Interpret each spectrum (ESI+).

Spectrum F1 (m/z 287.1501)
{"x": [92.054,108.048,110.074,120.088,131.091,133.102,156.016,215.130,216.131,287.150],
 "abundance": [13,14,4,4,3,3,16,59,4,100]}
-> Likely formula C12H24O6 ([M+Na]+, ion C12H24NaO6+). A better scan would help confirm this. Observed at 3.5 min.
Chance of each structure for C12H24O6 [M+Na]+: 3-[2-[2-(2-propoxyethoxy)ethoxy]ethoxy]propanoic acid, CCCOCCOCCOCCOCCC(=O)O, p=39%; none of these, p=61%
Fragment ions: m/z 133.102 C10H13+; m/z 215.130 C11H19O4+ (loss of CH5NaO2); m/z 287.150 precursor

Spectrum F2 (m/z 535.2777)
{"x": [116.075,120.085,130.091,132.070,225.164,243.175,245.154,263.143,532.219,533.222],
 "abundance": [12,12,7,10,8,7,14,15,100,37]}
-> Ion formula probably C26H39N4O8+. Some main peaks are unassigned, so the spectrum may be mixed. Observed at 3.8 min.

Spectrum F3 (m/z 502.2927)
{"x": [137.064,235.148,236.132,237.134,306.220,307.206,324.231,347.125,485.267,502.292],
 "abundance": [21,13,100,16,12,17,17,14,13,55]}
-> Ion formula probably C27H40N3O6+. Observed at 3.6 min.
Chance of each structure for C27H39N3O6 [M+H]+: COc1cc(CCC(=O)NCCCN(CCCCN)C(=O)CCc2ccc(O)c(OC)c2)ccc1O (in silico), p=9%; COc1cc(CCC(=O)NCCCCNCCCNC(=O)CCc2ccc(O)c(OC)c2)ccc1O (in silico), p=4%; none of these, p=87%
Fragment ions: m/z 306.220 C17H28N3O2+; m/z 347.125 C17H19N2O6+; m/z 485.267 C27H37N2O6+ (loss of NH3); m/z 502.292 precursor

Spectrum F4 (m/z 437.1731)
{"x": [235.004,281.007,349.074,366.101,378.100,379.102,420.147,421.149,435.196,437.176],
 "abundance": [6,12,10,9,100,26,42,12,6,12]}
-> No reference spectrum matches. No formula scored well. Losses from the precursor: NH3 to 420.147, C3H9N to 378.100. Observed at 4.0 min.

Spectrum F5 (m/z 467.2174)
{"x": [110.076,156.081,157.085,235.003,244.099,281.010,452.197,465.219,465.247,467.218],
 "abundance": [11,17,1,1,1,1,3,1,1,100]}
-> Ion formula probably C24H32N2NaO6+. This ion alone may not settle the call. Observed at 4.0 min.
Fragment ions: m/z 156.081 C11H10N+; m/z 244.099 C14H14NO3+; m/z 467.218 precursor

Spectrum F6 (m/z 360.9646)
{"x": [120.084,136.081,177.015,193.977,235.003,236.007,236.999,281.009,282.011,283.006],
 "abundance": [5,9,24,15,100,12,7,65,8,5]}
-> Ion formula probably C11H9N2O6S3+. Observed at 3.5 min.

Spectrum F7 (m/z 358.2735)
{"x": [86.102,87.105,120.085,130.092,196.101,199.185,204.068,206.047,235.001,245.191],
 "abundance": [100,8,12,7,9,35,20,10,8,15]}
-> Ion formula probably C18H36N3O4+. Some main peaks are unassigned, so the spectrum may be mixed. Observed at 3.8 min.

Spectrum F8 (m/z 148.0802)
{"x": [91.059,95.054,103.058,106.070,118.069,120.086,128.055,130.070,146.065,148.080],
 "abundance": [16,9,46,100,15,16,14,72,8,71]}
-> Likely formula C6H13NOS ([M+H]+, ion C6H14NOS+). A better scan would help confirm this. Observed at 3.6 min.
Fragment ions: m/z 91.059 C4H11S+ (loss of C2H3NO); m/z 103.058 C5H11S+ (loss of CH3NO); m/z 106.070 C4H12NS+ (loss of C2H2O); m/z 118.069 C5H12NS+ (loss of CH2O); m/z 120.086 C5H14NS+ (loss of CO); m/z 130.070 C6H12NS+ (loss of H2O); m/z 148.080 precursor

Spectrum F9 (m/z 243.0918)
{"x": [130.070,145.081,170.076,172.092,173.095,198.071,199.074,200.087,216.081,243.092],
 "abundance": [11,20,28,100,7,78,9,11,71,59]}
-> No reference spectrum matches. Ranked ion formulas (unconfirmed): C9H15N4O2S+, score 0.62. If right, neutral C9H14N4O2S, [M+H]+. If C9H15N4O2S+: fragment formulas: 216.081 C8H14N3O2S+, 200.087 C8H14N3OS+, 198.071 C8H12N3OS+, 172.092 C7H14N3S+, 170.076 C7H12N3S+, 145.081 C6H13N2S+, 130.070 C6H12NS+. Losses from the precursor: HCN to 216.081, HNCO to 200.087, CH3NO to 198.071. Observed at 3.8 min.

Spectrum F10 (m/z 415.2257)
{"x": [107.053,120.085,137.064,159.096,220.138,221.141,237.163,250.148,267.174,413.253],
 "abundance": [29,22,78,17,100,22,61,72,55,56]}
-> Composition C23H31N2O5+; not identified further. A better scan would help confirm this. Some main peaks are unassigned, so the spectrum may be mixed. Observed at 3.9 min.

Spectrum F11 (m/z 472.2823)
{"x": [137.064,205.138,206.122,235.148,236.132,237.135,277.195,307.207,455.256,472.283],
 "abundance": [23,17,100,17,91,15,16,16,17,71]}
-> Ion formula probably C26H38N3O5+. Observed at 3.5 min.
Chance of each structure for C26H37N3O5 [M+H]+: COc1cc(CCC(=O)NCCCN(CCCCN)C(=O)CCc2ccc(O)cc2)ccc1O (in silico), p=7%; COc1cc(CCC(=O)NCCCCNCCCNC(=O)CCc2ccc(O)cc2)ccc1O (in silico), p=3%; none of these, p=90%
Fragment ions: m/z 235.148 C18H19+; m/z 455.256 C26H35N2O5+ (loss of NH3); m/z 472.283 precursor

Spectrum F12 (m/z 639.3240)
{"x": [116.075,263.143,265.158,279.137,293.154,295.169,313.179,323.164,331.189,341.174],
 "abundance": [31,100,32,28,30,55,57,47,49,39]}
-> Ion formula probably C30H47N4O11+. Observed at 3.6 min.
Chance of each structure for C30H46N4O11 [M+H]+: CC(C)CC(NC(=O)C(NCC(=O)C(O)C(O)C(O)CO)C(C)O)C(=O)NC(Cc1ccccc1)C(=O)N1CCCC1C(=O)O (in silico), p=14%; none of these, p=86%
Fragment ions: m/z 279.137 C14H19N2O4+

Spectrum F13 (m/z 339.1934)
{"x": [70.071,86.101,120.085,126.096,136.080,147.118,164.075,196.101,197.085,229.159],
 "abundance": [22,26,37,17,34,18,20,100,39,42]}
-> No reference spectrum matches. No formula scored well. Low-mass fragments fit 147.118 C11H15+. Observed at 3.5 min.

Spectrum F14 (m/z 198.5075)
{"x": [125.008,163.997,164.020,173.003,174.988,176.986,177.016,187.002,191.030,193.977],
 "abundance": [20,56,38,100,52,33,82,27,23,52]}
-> Reads as inorganic or metal-containing ion. A better scan would help confirm this. Observed at 4.0 min.

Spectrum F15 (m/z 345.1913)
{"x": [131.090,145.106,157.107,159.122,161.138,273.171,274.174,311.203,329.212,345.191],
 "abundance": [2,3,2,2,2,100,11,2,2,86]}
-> Likely formula C15H30O7 ([M+Na]+, ion C15H30NaO7+). A better scan would help confirm this. Observed at 4.0 min.
Chance of each structure for C15H30O7 [M+Na]+: CCCCOCCOCCOCCOCCOCCC(=O)O, p=39%; none of these, p=61%

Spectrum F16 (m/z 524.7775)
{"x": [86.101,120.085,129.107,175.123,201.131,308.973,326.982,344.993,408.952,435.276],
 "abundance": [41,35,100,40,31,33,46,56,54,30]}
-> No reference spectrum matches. No formula scored well. Observed at 3.6 min.

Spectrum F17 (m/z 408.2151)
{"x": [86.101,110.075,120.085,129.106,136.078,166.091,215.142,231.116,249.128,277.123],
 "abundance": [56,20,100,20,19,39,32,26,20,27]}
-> Likely formula C20H29N3O6 ([M+H]+, ion C20H30N3O6+). Some main peaks are unassigned, so the spectrum may be mixed. Observed at 3.5 min.

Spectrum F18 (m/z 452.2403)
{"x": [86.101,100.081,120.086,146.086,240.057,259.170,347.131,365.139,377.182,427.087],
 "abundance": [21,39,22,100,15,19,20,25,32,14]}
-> Likely formula C22H33N3O7 ([M+H]+, ion C22H34N3O7+). Likely class: Carboxylic acids and derivatives. A better scan would help confirm this. Observed at 3.6 min.
Fragment ions: m/z 259.170 C17H23O2+; m/z 365.139 C17H21N2O7+ (loss of C5H13N)

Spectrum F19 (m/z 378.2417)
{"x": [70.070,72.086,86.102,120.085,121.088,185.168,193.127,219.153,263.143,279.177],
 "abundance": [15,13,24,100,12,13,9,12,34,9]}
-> Ion formula probably C20H32N3O4+. Some main peaks are unassigned, so the spectrum may be mixed. Observed at 3.7 min.

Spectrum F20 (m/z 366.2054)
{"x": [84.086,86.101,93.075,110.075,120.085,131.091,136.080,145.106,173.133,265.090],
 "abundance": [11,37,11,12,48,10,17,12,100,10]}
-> [M+H]+ of C18H27N3O5; a weak lead is Ser-Leu-Phe, CC(C)CC(NC(=O)C(N)CO)C(=O)NC(Cc1ccccc1)C(=O)O or something close to it. Observed at 3.6 min.

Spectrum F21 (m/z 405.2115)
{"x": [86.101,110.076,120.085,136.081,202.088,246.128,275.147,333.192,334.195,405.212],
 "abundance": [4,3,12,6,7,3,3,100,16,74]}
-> Likely formula C17H34O9 ([M+Na]+, ion C17H34NaO9+). Observed at 3.7 min.
Chance of each structure for C17H34O9 [M+Na]+: CCOCCOCCOCCOCCOCCOCCOCCC(=O)O, p=24%; none of these, p=76%

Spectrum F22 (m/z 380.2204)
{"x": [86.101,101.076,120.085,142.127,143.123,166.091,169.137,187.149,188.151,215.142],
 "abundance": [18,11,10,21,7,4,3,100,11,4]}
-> [M+H]+ of C19H29N3O5; a weak lead is Thr-Ile-Phe, CCC(C)C(NC(=O)C(N)C(C)O)C(=O)NC(Cc1ccccc1)C(=O)O or something close to it. Likely class: Polypeptides. A better scan would help confirm this. Observed at 3.5 min.
Chance of each structure for C19H29N3O5 [M+H]+: Thr-Ile-Phe, CCC(C)C(NC(=O)C(N)C(C)O)C(=O)NC(Cc1ccccc1)C(=O)O, p=7%; Ile-Thr-Phe, CCC(C)C(N)C(=O)NC(C(=O)NC(Cc1ccccc1)C(=O)O)C(C)O, p=4%; Leu-Thr-Phe, CC(C)CC(N)C(=O)NC(C(=O)NC(Cc1ccccc1)C(=O)O)C(C)O, p=4%; Thr-Leu-Phe, CC(C)CC(NC(=O)C(N)C(C)O)C(=O)NC(Cc1ccccc1)C(=O)O, p=3%; none of these, p=82%
Fragment ions: m/z 187.149 C14H19+

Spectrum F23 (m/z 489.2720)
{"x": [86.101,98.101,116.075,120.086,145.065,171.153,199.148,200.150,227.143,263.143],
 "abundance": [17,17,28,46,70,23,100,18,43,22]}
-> Ion formula probably C25H37N4O6+. Observed at 3.7 min.
Fragment ions: m/z 145.065 C10H9O+; m/z 199.148 C15H19+

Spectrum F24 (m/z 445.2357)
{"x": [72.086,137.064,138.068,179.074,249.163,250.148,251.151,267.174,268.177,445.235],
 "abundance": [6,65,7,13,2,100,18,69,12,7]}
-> Tentatively JBIR-94, COc1cc(CCC(=O)NCCCCNC(=O)CCc2ccc(O)c(OC)c2)ccc1O (C24H32N2O6, [M+H]+). Observed at 4.0 min.
Chance of each structure for C24H32N2O6 [M+H]+: JBIR-94, COc1cc(CCC(=O)NCCCCNC(=O)CCc2ccc(O)c(OC)c2)ccc1O, p=68%; none of these, p=32%

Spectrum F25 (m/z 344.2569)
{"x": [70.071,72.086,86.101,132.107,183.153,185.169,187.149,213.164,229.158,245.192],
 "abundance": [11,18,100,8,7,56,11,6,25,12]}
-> Ion formula probably C17H34N3O4+. A better scan would help confirm this. Some main peaks are unassigned, so the spectrum may be mixed. Observed at 3.4 min.

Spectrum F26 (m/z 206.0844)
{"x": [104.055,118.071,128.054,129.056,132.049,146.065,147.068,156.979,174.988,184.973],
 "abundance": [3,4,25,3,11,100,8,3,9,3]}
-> Ion formula probably C11H12NO3+. Some main peaks are unassigned, so the spectrum may be mixed. Observed at 3.8 min.

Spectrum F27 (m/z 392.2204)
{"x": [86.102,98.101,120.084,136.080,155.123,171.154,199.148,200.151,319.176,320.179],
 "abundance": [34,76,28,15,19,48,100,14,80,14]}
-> Ion formula probably C20H30N3O5+. A better scan would help confirm this. Observed at 3.5 min.

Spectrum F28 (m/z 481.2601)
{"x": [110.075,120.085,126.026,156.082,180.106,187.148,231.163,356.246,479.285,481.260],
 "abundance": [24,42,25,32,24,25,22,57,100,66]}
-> Likely formula C21H40N2O8S ([M+H]+, ion C21H41N2O8S+). Likely class: Fatty Acyls. A better scan would help confirm this. Observed at 3.9 min.
Chance of each structure for C21H40N2O8S [M+H]+: C[N+](C)(C)CC(CC(=O)[O-])OC(=O)CCCCCCCCCCC(=O)NCCS(=O)(=O)O (in silico), p=18%; none of these, p=82%
Fragment ions: m/z 120.085 C5H14NS+; m/z 156.082 C11H10N+; m/z 180.106 C7H18NO2S+; m/z 187.148 C14H19+; m/z 356.246 C19H34NO5+; m/z 481.260 precursor

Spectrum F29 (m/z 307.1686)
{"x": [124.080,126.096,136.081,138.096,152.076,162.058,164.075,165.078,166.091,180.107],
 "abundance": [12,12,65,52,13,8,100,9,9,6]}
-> Ion formula probably C16H23N2O4+. This spectrum alone may not be enough to confirm it. Some main peaks are unassigned, so the spectrum may be mixed. Observed at 3.7 min.

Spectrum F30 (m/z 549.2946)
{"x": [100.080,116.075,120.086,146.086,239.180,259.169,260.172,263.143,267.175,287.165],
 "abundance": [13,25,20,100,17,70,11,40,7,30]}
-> Ion formula probably C27H41N4O8+. Observed at 3.8 min.
Fragment ions: m/z 239.180 C18H23+; m/z 267.175 C19H23O+

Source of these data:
Organism: Mus musculus
MS platform: impact
This injection: material: feces; treatment: Trypanosoma cruzi infection (CL+Luc); latitude and longitude as deposited: 32.84 N, 117.26 W; extract: 50% methanol; infection phase: post; health: Chagas disease (infected); time: day 49 post-infection; method: LC-MS C18 positive ESI, maXis Impact
Tags: Chagas, fecal, Trypanosoma cruzi
